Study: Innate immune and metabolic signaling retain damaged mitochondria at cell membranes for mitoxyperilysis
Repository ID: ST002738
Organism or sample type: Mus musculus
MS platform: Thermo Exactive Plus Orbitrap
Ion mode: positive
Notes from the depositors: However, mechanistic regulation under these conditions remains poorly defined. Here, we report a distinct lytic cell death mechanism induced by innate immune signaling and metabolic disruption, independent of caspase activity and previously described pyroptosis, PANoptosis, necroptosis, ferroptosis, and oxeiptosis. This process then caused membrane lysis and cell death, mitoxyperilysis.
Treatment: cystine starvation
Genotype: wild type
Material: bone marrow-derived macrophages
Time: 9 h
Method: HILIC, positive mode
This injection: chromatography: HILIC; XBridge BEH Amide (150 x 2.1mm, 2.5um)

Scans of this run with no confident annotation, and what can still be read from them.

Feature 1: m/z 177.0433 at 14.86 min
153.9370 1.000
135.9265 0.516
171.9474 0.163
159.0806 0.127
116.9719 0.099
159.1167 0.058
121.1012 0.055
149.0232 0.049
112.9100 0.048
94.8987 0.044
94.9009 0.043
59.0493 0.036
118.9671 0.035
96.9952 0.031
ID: No formula scored well. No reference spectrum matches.

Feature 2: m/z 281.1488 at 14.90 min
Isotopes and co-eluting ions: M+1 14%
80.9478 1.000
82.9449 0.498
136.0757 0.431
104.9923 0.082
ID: The ion is C14H21N2O4+. This scan alone may not settle the call. Some main peaks are unassigned, so the spectrum may be mixed.

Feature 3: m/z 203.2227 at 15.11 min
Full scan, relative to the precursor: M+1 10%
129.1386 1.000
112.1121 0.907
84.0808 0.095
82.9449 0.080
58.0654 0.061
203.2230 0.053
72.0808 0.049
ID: Main product ions: 129.1386 C7H17N2+, 84.0808 C5H10N+, 72.0808 C4H10N+, 58.0654 C3H8N+. Ion C10H27N4+, likely [M+H]+ of C10H26N4; structure open. Class: Organonitrogen compounds.
Candidates for C10H26N4 [M+H]+, with the chance of each: Spermine, NCCCNCCCCNCCCN (0.30); something else (0.70)

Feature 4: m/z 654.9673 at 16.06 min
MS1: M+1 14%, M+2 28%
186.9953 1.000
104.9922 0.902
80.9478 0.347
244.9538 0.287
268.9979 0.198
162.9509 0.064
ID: Probably not a sample metabolite as such: salt cluster ion, C14H21O14ClNa9+.

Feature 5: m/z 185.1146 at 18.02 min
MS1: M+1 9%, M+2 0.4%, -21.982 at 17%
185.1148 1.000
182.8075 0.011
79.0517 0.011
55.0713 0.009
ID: Best ion formula, uncertain: C8H18NaO3+.

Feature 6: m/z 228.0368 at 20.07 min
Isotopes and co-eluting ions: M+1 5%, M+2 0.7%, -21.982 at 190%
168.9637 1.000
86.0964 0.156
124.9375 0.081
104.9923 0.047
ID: Reads as inorganic or metal-containing ion.

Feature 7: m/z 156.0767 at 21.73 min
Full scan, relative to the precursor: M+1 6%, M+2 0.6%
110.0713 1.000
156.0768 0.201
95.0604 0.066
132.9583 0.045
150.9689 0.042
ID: Precursor loses CH2O2 to 110.0713. Peaks explained: 110.0713 C5H8N3+, 95.0604 C5H7N2+. [M+H]+ of C6H9N3O2; best candidate, uncertain: histidine, NC(Cc1c[nH]cn1)C(=O)O. Class: Carboxylic acids and derivatives.
Candidates for C6H9N3O2 [M+H]+, with the chance of each: histidine, NC(Cc1c[nH]cn1)C(=O)O (0.67); something else (0.33)

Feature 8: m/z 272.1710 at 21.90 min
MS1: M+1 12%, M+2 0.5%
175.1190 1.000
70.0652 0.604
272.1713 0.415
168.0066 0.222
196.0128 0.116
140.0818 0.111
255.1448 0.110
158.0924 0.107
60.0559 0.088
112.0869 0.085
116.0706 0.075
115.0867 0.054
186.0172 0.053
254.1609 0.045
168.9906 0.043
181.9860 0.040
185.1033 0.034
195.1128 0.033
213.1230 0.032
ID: Precursor loses NH3 to 255.1448. Main product ions: 255.1448 C11H19N4O3+, 175.1190 C6H15N4O2+, 140.0818 C6H10N3O+, 70.0652 C4H8N+. [M+H]+ of C11H21N5O3; a weak lead is Prolylarginine, N=C(N)NCCCC(NC(=O)C1CCCN1)C(=O)O or something close to it.
Candidates for C11H21N5O3 [M+H]+, with the chance of each: Prolylarginine, N=C(N)NCCCC(NC(=O)C1CCCN1)C(=O)O (0.61); something else (0.39)
